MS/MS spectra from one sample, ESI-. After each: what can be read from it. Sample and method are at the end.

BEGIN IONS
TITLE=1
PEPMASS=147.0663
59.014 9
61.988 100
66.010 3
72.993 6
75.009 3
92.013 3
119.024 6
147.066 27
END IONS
Main product ions: 72.993 C2HO3-, 59.014 C2H3O2-. Ion formula C6H11O4-; adduct and structure open. Some main peaks are unassigned, so the spectrum may be mixed.

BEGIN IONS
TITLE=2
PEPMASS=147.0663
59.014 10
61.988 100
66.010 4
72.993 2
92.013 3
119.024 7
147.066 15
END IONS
Ion formula C6H11O4-; adduct and structure open. Some main peaks are unassigned, so the spectrum may be mixed.

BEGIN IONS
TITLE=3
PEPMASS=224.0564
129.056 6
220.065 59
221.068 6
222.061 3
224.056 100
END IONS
Ion formula C10H10NO5-; adduct and structure open. A better scan would help confirm this.

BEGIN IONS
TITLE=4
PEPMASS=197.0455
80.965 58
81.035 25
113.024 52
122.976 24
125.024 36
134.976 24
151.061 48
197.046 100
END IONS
Fragment formulas: 125.024 C6H5O3-, 113.024 C5H5O3-, 81.035 C5H5O-. Ion formula C9H9O5-; adduct and structure open.

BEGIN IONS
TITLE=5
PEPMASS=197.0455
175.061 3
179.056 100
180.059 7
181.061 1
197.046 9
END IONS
Best ion formula, uncertain: C9H9O5-. Some main peaks are unassigned, so the spectrum may be mixed.

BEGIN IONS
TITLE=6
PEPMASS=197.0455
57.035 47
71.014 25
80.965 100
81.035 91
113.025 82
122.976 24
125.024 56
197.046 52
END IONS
Fragment formulas: 125.024 C6H5O3-, 113.025 C5H5O3-, 81.035 C5H5O-. Ion formula C9H9O5-; adduct and structure open.

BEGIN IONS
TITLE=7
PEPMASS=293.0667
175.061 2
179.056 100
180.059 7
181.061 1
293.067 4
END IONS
Ion formula C14H13O7-; adduct and structure open. A better scan would help confirm this.

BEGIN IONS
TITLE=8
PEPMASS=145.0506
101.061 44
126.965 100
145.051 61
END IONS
Precursor loses CO2 to 101.061. Ion formula C6H9O4-; adduct and structure open. A better scan would help confirm this.

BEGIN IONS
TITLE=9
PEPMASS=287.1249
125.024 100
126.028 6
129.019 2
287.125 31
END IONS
Ion C12H19N2O6-, likely [M-H]- of C12H20N2O6; structure open.

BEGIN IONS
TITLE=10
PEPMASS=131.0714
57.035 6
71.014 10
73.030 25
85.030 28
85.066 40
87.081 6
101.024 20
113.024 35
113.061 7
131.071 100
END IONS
Precursor loses H2O to 113.061, CO2 to 87.081, CH2O2 to 85.066, C2H6O to 85.030. Ion formula C6H11O3-; adduct and structure open. A better scan would help confirm this.

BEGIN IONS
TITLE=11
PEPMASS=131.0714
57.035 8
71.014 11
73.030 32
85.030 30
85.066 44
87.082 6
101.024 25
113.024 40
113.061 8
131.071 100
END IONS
Precursor loses H2O to 113.061, CO2 to 87.082, CH2O2 to 85.066, C2H6O to 85.030. Ion formula C6H11O3-; adduct and structure open. A better scan would help confirm this.

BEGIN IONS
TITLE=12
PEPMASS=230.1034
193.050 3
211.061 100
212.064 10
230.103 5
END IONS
Ion formula C10H16NO5-; adduct and structure open. A better scan would help confirm this. Some main peaks are unassigned, so the spectrum may be mixed.

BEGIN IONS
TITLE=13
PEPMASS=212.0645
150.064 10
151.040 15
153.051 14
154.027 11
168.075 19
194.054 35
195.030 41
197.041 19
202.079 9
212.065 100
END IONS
Precursor loses H2O to 194.054, CO2 to 168.075. Ion formula C10H11O5-; adduct and structure open. The selected precursor is its M+1 isotope peak.

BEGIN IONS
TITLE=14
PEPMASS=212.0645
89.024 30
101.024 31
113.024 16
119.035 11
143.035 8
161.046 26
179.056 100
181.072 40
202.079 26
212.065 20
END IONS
Ion formula C10H11O5-; adduct and structure open. The selected precursor is its M+1 isotope peak.

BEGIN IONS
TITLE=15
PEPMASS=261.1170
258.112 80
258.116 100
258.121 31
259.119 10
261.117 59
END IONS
Ion formula C11H18NO6-; adduct and structure open. The selected precursor is its M+1 isotope peak.

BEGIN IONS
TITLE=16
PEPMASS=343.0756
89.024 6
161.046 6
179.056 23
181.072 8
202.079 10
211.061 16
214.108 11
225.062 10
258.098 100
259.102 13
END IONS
Small ions: 161.046 C6H9O5-, 89.024 C3H5O3-. No formula scored well. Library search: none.

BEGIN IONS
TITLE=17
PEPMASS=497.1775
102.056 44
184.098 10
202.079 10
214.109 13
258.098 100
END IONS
Tentative formulas, best first: C22H29N2O11- (score 0.79, explains 100%). If right, neutral C22H30N2O11, [M-H]-. Assuming C22H29N2O11-: main product ions: 258.098 C11H16NO6-, 214.109 C10H16NO4-, 184.098 C9H14NO3-, 102.056 C4H8NO2-. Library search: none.

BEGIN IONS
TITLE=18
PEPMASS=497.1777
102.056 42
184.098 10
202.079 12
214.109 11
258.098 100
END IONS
Tentative formulas, best first: C22H29N2O11- (score 0.79, explains 100%). If right, neutral C22H30N2O11, [M-H]-. Assuming C22H29N2O11-: fragment formulas: 258.098 C11H16NO6-, 214.109 C10H16NO4-, 184.098 C9H14NO3-, 102.056 C4H8NO2-. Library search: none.

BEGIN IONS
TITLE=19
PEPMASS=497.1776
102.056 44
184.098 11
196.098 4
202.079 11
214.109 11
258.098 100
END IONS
Small ions: 102.056 C4H8NO2-. Tentative formulas, best first: C22H29N2O11- (score 0.83, explains 100%). If right, neutral C22H30N2O11, [M-H]-. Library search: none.

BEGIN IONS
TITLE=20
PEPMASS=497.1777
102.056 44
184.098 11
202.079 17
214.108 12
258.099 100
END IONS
Tentative formulas, best first: C22H29N2O11- (score 0.78, explains 100%). If right, neutral C22H30N2O11, [M-H]-. Assuming C22H29N2O11-: fragment formulas: 258.099 C11H16NO6-, 214.108 C10H16NO4-, 184.098 C9H14NO3-, 102.056 C4H8NO2-. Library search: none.

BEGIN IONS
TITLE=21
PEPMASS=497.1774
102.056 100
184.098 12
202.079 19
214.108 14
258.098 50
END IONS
Tentative formulas, best first: C22H29N2O11- (score 0.71, explains 100%). If right, neutral C22H30N2O11, [M-H]-. Assuming C22H29N2O11-: assigned ions: 258.098 C11H16NO6-, 214.108 C10H16NO4-, 184.098 C9H14NO3-, 102.056 C4H8NO2-. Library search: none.

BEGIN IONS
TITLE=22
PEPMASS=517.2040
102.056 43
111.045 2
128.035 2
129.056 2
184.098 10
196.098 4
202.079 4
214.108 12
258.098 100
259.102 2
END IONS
Best ion formula, uncertain: C22H33N2O12-. Likely class: Carboxylic acids and derivatives.

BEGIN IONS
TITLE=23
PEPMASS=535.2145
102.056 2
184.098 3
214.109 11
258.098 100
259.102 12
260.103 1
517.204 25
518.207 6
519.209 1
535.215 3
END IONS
Precursor loses H2O to 517.204. Best ion formula, uncertain: C22H35N2O13-. This ion alone may not settle the call.

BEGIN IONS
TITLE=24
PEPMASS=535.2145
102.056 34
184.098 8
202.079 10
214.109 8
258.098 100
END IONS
Best ion formula, uncertain: C22H35N2O13-. This ion alone may not settle the call.

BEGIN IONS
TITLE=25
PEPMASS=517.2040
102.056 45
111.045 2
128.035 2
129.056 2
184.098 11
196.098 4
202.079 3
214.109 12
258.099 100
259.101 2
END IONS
Main product ions: 258.099 C11H16NO6-, 102.056 C4H8NO2-. Best ion formula, uncertain: C22H33N2O12-. Likely class: Carboxylic acids and derivatives.

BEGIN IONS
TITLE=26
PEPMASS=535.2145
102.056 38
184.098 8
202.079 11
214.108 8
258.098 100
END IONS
Best ion formula, uncertain: C22H35N2O13-. This ion alone may not settle the call.

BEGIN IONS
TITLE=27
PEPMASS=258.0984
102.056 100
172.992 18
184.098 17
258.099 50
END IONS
Precursor loses C2H2O3 to 184.098. Main product ions: 184.098 C9H14NO3-, 102.056 C4H8NO2-. Ion C11H16NO6-, likely [M-H]- of C11H17NO6; structure open. Likely class: Carboxylic acids and derivatives.

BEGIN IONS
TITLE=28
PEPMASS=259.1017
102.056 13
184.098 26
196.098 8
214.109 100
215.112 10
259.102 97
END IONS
Ion formula C11H16NO6-; adduct and structure open. The selected precursor is its M+1 isotope peak.

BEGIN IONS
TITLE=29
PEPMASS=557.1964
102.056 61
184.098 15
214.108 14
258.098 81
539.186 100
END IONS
Precursor loses H2O to 539.186. Tentative formulas, best first: C28H33N2O8S- (score 0.77, explains 100%). If right, neutral C28H34N2O8S, [M-H]-. Assuming C28H33N2O8S-: main product ions: 539.186 C28H31N2O7S-, 258.098 C11H16NO6-. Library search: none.

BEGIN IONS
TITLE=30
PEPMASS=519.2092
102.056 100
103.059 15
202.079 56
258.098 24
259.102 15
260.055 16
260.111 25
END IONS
Small ions: 102.056 C4H8NO2-. Tentative formulas, best first: C24H31N4O9- (score 0.08, explains 90%). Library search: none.
